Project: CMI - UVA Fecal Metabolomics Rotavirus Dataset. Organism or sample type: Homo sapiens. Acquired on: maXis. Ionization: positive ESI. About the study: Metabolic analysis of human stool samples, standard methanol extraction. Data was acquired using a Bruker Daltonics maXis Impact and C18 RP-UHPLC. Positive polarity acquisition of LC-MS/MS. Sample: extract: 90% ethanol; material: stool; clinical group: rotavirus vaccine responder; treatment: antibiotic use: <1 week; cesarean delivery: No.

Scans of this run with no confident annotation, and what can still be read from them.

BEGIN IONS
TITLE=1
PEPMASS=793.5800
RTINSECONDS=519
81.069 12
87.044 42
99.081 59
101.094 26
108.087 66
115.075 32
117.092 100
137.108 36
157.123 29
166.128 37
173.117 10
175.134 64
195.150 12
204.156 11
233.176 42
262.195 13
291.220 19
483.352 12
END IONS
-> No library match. No formula scored well. Small ions: 173.117 C9H17O3+, 137.108 C8H13N2+, 115.075 C6H11O2+, 87.044 C4H7O2+.

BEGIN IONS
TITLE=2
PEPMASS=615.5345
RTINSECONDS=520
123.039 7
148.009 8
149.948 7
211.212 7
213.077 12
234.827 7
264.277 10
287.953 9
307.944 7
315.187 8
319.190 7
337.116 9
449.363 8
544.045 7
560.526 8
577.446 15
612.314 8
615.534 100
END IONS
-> Ion formula C38H72NaO4+; adduct and structure open. This ion alone may not settle the call.

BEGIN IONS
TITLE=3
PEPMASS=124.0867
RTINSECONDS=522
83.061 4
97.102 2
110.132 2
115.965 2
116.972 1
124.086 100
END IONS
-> Ion formula C6H10N3+; adduct and structure open. A better scan would help confirm this.

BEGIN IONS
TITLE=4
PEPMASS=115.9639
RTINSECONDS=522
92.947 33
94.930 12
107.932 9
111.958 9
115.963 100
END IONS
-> Likely inorganic or metal-containing ion.

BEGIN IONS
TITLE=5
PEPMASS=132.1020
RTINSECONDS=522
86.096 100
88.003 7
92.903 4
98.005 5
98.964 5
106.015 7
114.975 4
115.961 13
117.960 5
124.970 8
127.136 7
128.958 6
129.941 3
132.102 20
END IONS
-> Ion C6H14NO2+, likely [M+H]+ of C6H13NO2; structure open. Likely class: Carboxylic acids and derivatives. A better scan would help confirm this.
Possible structures for C6H13NO2 [M+H]+ (probability): 0.20 Leucine, CC(C)CC(N)C(=O)O; 0.04 Isoleucine, CCC(C)C(N)C(=O)O; 0.76 something else
Annotated peaks: 86.096 C5H12N+ (loss of CH2O2); 132.102 precursor

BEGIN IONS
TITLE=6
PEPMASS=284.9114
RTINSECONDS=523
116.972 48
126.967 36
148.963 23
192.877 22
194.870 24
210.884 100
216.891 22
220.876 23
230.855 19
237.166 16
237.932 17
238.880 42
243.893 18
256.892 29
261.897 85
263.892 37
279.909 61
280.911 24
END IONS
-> Likely inorganic or metal-containing ion.

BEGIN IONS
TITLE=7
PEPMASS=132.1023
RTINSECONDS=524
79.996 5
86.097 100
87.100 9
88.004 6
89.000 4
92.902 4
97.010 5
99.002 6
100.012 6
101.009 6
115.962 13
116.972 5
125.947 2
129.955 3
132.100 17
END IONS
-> Tentatively Leucine, CC(C)CC(N)C(=O)O or a related isomer (C6H13NO2, [M+H]+). Likely class: Carboxylic acids and derivatives.
Possible structures for C6H13NO2 [M+H]+ (probability): 0.51 Leucine, CC(C)CC(N)C(=O)O; 0.07 Isoleucine, CCC(C)C(N)C(=O)O; 0.42 something else
Annotated peaks: 86.097 C5H12N+ (loss of CH2O2)

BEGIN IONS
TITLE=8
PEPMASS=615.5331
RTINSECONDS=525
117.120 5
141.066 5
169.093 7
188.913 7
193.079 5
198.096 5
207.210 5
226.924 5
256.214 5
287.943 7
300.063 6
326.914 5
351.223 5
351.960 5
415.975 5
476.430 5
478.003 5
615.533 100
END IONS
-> Ion formula C38H72NaO4+; adduct and structure open. This ion alone may not settle the call.

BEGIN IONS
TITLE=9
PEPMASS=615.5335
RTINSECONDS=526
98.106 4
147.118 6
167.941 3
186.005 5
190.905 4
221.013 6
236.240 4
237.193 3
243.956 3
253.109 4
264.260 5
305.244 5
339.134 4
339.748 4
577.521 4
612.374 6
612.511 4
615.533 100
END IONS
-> Ion formula C38H72NaO4+; adduct and structure open. This ion alone may not settle the call.

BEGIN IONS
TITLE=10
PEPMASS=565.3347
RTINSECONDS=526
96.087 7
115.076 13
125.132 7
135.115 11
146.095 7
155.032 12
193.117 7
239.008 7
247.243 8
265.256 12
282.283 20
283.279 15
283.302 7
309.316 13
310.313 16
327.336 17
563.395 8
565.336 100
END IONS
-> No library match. No formula scored well. Small ions: 115.076 C6H11O2+.

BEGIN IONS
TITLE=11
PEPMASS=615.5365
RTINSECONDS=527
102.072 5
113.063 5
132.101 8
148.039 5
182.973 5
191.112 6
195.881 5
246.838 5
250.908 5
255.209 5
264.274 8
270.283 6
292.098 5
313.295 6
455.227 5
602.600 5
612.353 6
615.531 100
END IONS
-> Tentative composition C38H72NaO4+. This ion alone may not settle the call.

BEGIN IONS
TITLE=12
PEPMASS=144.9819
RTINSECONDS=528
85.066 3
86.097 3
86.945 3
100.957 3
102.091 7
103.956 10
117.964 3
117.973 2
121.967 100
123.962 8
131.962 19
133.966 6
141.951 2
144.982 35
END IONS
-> Likely inorganic or metal-containing ion.

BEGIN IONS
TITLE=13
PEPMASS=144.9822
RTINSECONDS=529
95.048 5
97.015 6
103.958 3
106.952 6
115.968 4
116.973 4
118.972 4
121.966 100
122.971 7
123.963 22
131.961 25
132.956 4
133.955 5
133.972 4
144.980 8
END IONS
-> Likely inorganic or metal-containing ion.

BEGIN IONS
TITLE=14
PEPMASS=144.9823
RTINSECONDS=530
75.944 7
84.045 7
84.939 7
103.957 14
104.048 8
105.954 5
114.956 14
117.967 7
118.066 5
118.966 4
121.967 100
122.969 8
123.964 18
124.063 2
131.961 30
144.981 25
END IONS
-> Likely inorganic or metal-containing ion.

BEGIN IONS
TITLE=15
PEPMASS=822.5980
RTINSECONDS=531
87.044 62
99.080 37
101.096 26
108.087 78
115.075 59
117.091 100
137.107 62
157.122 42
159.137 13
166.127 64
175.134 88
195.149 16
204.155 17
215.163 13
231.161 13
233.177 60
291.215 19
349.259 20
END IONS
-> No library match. No formula scored well. Small ions: 157.122 C9H17O2+, 137.107 C8H13N2+, 117.091 C6H13O2+, 115.075 C6H11O2+, 99.080 C6H11O+, 87.044 C4H7O2+.

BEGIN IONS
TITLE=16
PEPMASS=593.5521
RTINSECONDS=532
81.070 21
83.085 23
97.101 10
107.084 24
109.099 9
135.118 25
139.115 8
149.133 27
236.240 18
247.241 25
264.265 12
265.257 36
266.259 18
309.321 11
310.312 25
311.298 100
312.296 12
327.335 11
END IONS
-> Ion formula C38H73O4+; adduct and structure open. A better scan would help confirm this.

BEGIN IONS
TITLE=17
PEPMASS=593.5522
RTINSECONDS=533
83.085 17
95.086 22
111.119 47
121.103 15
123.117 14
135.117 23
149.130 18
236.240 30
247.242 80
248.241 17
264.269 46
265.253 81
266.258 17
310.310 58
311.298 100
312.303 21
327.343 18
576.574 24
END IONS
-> Ion formula C38H73O4+; adduct and structure open. A better scan would help confirm this. Some main peaks are unassigned, so the spectrum may be mixed.

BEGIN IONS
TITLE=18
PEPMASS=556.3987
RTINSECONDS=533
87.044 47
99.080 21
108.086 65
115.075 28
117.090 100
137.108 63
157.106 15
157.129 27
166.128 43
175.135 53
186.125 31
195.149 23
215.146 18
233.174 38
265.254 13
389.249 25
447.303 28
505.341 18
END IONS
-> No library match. No formula scored well. Small ions: 137.108 C8H13N2+, 115.075 C6H11O2+, 99.080 C6H11O+, 87.044 C4H7O2+.

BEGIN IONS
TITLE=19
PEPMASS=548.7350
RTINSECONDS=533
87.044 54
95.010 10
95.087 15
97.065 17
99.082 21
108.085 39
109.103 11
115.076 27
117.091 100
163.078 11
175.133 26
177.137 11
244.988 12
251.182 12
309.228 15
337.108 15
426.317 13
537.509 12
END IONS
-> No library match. No formula scored well. Small ions: 117.091 C6H13O2+, 115.076 C6H11O2+, 97.065 C6H9O+, 87.044 C4H7O2+.

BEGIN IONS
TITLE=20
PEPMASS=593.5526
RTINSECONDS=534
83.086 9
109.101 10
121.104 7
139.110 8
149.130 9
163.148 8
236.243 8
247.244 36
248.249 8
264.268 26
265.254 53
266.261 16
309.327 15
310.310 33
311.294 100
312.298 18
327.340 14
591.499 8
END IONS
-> Ion formula C38H73O4+; adduct and structure open. Likely class: Fatty Acyls. A better scan would help confirm this.
Annotated peaks: 83.086 C6H11+; 109.101 C8H13+; 163.148 C12H19+; 265.254 C18H33O+; 311.294 C20H39O2+

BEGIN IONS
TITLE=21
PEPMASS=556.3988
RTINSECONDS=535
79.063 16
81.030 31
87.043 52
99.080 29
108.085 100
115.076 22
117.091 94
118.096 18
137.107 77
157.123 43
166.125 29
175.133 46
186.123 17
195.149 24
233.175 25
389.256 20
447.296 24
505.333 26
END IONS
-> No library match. No formula scored well. Small ions: 117.091 C6H13O2+.

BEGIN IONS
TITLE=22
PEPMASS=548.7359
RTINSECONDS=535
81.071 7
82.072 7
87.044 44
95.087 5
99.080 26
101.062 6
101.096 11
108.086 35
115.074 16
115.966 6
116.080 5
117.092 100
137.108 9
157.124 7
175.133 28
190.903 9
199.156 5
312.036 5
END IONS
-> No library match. No formula scored well. Small ions: 137.108 C8H13N2+, 101.096 C6H13O+, 99.080 C6H11O+, 87.044 C4H7O2+, 81.071 C6H9+.

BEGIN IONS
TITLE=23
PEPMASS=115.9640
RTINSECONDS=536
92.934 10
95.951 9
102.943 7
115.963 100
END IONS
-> Likely inorganic or metal-containing ion. A better scan would help confirm this.

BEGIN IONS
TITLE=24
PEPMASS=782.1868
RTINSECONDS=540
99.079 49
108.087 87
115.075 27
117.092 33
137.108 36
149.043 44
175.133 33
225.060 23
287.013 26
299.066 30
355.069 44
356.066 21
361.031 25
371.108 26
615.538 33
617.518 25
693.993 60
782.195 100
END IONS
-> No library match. No formula scored well. Small ions: 137.108 C8H13N2+, 115.075 C6H11O2+.

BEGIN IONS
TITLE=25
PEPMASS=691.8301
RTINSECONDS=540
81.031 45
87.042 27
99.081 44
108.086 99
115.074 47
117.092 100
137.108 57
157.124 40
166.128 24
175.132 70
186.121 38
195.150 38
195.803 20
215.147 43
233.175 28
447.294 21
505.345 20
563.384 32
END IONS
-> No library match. No formula scored well. Small ions: 137.108 C8H13N2+, 99.081 C6H11O+.
